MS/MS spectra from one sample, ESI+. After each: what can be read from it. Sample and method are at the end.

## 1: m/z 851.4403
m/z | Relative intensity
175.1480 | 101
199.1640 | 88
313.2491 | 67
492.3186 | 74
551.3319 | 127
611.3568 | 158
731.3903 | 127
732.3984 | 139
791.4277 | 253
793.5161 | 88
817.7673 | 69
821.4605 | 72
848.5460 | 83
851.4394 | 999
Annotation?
Best ion formula, uncertain: C42H68NaO16+. This scan alone may not settle the call. Observed at 6.7 min.

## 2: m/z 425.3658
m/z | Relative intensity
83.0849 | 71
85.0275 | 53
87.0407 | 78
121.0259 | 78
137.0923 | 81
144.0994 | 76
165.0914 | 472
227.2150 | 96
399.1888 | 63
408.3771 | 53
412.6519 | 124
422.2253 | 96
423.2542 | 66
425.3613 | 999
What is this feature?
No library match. No confident formula. Small ions: 85.0275 C4H5O2+, 83.0849 C6H11+. Observed at 8.5 min.

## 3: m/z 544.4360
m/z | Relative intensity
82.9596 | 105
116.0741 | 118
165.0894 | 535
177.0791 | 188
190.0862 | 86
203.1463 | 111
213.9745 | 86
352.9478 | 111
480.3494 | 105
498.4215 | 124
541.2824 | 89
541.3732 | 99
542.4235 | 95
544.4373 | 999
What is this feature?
Best ion formula, uncertain: C34H58NO4+. This scan alone may not settle the call. Observed at 9.7 min.

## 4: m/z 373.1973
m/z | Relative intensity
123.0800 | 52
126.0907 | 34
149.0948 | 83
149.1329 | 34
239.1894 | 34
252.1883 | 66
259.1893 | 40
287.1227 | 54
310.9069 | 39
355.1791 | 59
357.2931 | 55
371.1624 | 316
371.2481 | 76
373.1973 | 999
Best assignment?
Best ion formula, uncertain: C20H30NaO5+. Observed at 5.7 min.

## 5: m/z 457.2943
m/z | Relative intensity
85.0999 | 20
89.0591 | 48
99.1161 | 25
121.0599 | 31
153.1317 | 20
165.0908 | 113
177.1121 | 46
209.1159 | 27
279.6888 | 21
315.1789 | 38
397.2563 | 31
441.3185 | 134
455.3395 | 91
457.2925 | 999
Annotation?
Best ion formula, uncertain: C28H41O5+. Observed at 6.5 min.

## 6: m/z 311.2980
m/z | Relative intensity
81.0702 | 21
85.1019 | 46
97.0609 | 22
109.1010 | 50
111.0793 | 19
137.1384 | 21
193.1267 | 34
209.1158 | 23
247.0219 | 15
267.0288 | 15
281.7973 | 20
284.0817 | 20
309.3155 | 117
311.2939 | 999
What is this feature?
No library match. No confident formula. Small ions: 109.1010 C8H13+, 81.0702 C6H9+. Observed at 8.1 min.

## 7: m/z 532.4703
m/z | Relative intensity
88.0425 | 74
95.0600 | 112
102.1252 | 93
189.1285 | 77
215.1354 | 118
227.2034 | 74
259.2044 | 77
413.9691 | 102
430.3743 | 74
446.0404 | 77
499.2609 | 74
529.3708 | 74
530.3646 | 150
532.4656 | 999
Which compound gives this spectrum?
The ion is C32H63NNaO3+. This ion alone may not settle the call. Observed at 9.3 min.

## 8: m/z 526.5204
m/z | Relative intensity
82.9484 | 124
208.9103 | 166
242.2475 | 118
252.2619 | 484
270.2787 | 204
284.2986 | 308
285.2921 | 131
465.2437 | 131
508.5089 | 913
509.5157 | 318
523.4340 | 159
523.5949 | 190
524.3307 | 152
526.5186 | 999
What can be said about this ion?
Best ion formula, uncertain: C33H68NO3+. Observed at 9.8 min.

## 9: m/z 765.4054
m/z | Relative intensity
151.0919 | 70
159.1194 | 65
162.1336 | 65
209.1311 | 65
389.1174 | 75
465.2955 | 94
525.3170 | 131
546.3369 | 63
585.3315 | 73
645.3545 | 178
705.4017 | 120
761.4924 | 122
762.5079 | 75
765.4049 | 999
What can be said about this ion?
Best ion formula, uncertain: C38H62NaO14+. This scan alone may not settle the call. Observed at 6.7 min.

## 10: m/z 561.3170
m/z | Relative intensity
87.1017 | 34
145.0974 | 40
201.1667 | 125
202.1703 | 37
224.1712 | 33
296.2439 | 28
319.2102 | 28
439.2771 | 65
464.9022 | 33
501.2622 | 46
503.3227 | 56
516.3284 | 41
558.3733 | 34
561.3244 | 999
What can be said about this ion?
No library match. No confident formula. Observed at 5.6 min.

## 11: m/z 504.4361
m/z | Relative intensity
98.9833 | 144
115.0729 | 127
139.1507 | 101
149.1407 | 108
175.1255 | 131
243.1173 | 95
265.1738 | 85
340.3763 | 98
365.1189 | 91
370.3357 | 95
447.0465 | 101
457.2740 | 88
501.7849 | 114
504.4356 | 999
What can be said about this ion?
The ion is C30H59NNaO3+. This ion alone may not settle the call. Observed at 8.8 min.

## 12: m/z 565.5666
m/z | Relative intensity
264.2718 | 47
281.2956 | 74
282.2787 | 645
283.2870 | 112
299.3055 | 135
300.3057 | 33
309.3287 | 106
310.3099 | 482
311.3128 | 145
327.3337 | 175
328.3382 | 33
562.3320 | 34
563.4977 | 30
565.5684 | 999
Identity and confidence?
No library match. Candidate ion formulas, none certain: C36H73N2O2+ 0.44. Observed at 8.9 min.

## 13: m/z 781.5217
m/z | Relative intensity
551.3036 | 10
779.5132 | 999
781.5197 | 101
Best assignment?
Best ion formula, uncertain: C38H78NaO14+. This ion alone may not settle the call. Observed at 6.8 min.

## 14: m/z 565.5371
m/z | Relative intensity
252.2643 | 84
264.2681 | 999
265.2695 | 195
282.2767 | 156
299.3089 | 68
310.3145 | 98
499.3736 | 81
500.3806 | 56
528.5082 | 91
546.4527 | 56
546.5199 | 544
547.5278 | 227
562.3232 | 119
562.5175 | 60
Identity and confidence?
[M+H]+ of Cer 36:2;O2, C36H69NO3. The selected precursor is its M+1 isotope peak. Observed at 9.9 min.

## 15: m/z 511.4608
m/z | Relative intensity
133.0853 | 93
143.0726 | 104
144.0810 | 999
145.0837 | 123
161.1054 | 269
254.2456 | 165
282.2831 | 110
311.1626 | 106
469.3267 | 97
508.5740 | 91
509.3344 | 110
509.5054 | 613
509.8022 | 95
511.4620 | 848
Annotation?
[M+H]+ of C34H58N2O; probably tryptamine-C24:0, CCCCCCCCCCCCCCCCCCCCCCCC(=O)NCCc1c[nH]c2ccccc12 or a near isomer. Observed at 9.7 min.

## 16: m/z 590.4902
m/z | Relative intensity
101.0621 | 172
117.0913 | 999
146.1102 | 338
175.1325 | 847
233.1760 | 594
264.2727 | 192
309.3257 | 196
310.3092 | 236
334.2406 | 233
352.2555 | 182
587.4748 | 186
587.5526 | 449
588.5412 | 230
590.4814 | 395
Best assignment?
Best ion formula, uncertain: C38H65NNaO2+. This ion alone may not settle the call. Observed at 9.3 min.

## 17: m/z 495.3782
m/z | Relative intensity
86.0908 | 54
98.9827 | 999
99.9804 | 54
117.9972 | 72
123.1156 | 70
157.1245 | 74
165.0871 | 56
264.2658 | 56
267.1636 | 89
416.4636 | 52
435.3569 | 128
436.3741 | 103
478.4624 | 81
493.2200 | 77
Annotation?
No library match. No confident formula. Losses from the precursor: C2H4O2 to 435.3569. Small ions: 123.1156 C9H15+. Observed at 9.0 min.

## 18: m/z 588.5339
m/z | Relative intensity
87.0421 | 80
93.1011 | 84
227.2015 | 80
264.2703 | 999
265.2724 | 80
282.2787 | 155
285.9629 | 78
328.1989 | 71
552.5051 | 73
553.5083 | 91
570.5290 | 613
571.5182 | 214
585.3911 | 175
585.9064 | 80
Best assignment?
Best ion formula, uncertain: C38H70NO3+. Observed at 9.6 min.

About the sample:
Organism: Homo sapiens
MS platform: maXis impact HD
Sample: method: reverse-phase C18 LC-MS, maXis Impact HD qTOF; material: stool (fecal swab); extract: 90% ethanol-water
Study: American Gut Phase 1 - Metabolomics
Tags: human, stool, fecal, metabolome
